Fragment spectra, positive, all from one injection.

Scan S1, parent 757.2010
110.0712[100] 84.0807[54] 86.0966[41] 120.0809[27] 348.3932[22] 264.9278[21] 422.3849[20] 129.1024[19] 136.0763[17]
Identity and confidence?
Low-mass fragments fit 129.1024 C6H13N2O+, 120.0809 C8H10N+, 110.0712 C5H8N3+, 86.0966 C5H12N+, 84.0807 C5H10N+. The spectrum may be mixed. Retention 748 s. Collision energy 50.

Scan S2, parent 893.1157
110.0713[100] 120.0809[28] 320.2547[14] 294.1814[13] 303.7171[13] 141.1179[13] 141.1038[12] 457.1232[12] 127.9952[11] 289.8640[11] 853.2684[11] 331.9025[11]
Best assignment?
Low-mass fragments fit 120.0809 C8H10N+, 110.0713 C5H8N3+. The spectrum may be mixed. Retention 755 s. Collision energy 50.

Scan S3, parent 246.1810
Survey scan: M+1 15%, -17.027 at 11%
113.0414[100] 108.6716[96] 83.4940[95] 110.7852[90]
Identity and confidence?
Ion formula probably C11H24N3O3+. This scan alone may not settle the call. Much of the strong signal is not assigned to this ion. Retention 757 s. Collision energy 50.

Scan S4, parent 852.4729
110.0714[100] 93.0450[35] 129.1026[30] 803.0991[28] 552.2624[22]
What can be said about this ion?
Low-mass fragments fit 110.0714 C5H8N3+, 93.0450 C5H5N2+. Retention 759 s. Collision energy 50.

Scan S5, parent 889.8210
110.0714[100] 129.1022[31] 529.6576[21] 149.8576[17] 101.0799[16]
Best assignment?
Low-mass fragments fit 129.1022 C6H13N2O+, 110.0714 C5H8N3+. The spectrum may be mixed. Retention 760 s. Collision energy 50.

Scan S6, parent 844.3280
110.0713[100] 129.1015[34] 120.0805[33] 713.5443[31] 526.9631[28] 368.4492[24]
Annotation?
Low-mass fragments fit 120.0805 C8H10N+, 110.0713 C5H8N3+. The spectrum may be mixed. Retention 761 s. Collision energy 50.

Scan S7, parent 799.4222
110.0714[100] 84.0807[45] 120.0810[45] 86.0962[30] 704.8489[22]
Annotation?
Low-mass fragments fit 120.0810 C8H10N+, 110.0714 C5H8N3+, 86.0962 C5H12N+, 84.0807 C5H10N+. Retention 761 s. Collision energy 50.

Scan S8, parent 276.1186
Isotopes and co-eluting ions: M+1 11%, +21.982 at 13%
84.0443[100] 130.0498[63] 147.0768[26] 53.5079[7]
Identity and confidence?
Ion formula C10H18N3O6+; adduct and structure open. Likely class: Carboxylic acids and derivatives. (p = 1.00). Retention 762 s. Collision energy 50.
Peak formulas, by exact mass: 84.0443 = C4H6NO+; 130.0498 = C5H8NO3+; 147.0768 = C5H11N2O3+

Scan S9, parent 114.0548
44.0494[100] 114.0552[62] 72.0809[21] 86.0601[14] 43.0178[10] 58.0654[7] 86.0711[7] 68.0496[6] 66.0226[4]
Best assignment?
Ion formula C5H8NO2+; adduct and structure open. (p = 1.00) The spectrum may be mixed. Retention 763 s. Collision energy 50.
Peak formulas, by exact mass: 43.0178 = C2H3O+ (C3H5NO lost); 44.0494 = C2H6N+ (C3H2O2 lost); 58.0654 = C3H8N+ (C2O2 lost); 68.0496 = C4H6N+ (CH2O2 lost); 86.0601 = C4H8NO+ (CO lost); 114.0552 = C5H8NO2+ precursor
Structure candidates, most likely first: N-acetylalanine, CC(=O)NC(C)C(=O)O as [M+H-H2O]+ 27%; 1-methylpyrrole-2,4-diol, Cn1cc(O)cc1O as [M+H]+ 4%; not listed 69%

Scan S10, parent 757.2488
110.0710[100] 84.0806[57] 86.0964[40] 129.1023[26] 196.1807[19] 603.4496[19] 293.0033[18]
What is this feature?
Low-mass fragments fit 129.1023 C6H13N2O+, 110.0710 C5H8N3+, 86.0964 C5H12N+, 84.0806 C5H10N+. The spectrum may be mixed. Retention 764 s. Collision energy 50.

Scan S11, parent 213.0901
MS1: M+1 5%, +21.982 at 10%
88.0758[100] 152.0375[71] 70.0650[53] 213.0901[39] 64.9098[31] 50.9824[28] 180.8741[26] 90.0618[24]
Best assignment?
[M+H]+ of C6H16N2O4S, probably 2-[2-(2-hydroxyethylamino)ethylamino]ethanesulfonic acid, O=S(=O)(O)CCNCCNCCO. Likely class: Organic sulfonic acids and derivatives. (p = 0.72). Retention 765 s. Collision energy 50.
Peak formulas, by exact mass: 70.0650 = C4H8N+; 88.0758 = C4H10NO+; 152.0375 = C4H10NO3S+ (C2H7NO lost); 213.0901 = C6H17N2O4S+ precursor
Structure candidates for C6H16N2O4S [M+H]+, most likely first: 2-[2-(2-hydroxyethylamino)ethylamino]ethanesulfonic acid, O=S(=O)(O)CCNCCNCCO 72%; not listed 28%

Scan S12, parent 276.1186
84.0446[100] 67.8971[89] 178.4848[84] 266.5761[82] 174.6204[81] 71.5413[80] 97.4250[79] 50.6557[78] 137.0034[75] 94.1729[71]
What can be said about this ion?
Ion formula C10H18N3O6+; adduct and structure open. This scan alone may not settle the call. Much of the strong signal is not assigned to this ion. Retention 767 s. Collision energy 50.

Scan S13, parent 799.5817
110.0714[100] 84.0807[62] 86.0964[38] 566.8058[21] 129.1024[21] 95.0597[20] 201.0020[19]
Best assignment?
Low-mass fragments fit 129.1024 C6H13N2O+, 110.0714 C5H8N3+, 86.0964 C5H12N+, 84.0807 C5H10N+. The spectrum may be mixed. Retention 767 s. Collision energy 50.

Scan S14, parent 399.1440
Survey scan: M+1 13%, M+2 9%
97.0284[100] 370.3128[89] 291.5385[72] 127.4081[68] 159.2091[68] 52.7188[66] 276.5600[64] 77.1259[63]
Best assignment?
[M]+ of C15H23N6O5S, probably S-adenosyl-L-methionine, C[S+](CCC(N)C(=O)O)CC1OC(n2cnc3c(N)ncnc32)C(O)C1O. Much of the strong signal is not assigned to this ion. Retention 769 s. Collision energy 50.

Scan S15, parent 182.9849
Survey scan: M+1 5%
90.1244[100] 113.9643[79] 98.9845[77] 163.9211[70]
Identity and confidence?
Reads as inorganic or metal-containing ion. (p = 0.65). Retention 769 s. Collision energy 50.

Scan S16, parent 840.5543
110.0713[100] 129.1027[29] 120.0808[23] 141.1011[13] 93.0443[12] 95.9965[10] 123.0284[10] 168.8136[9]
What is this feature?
Low-mass fragments fit 120.0808 C8H10N+, 110.0713 C5H8N3+, 93.0443 C5H5N2+. Retention 769 s. Collision energy 50.

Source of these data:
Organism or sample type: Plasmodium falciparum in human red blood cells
Mass spectrometer: Thermo Orbitrap Exploris 240
Dose: 41 µM
Time: 12 h
Health: infected
Material: red blood cells
Strain: PfD7-GFP
Sample: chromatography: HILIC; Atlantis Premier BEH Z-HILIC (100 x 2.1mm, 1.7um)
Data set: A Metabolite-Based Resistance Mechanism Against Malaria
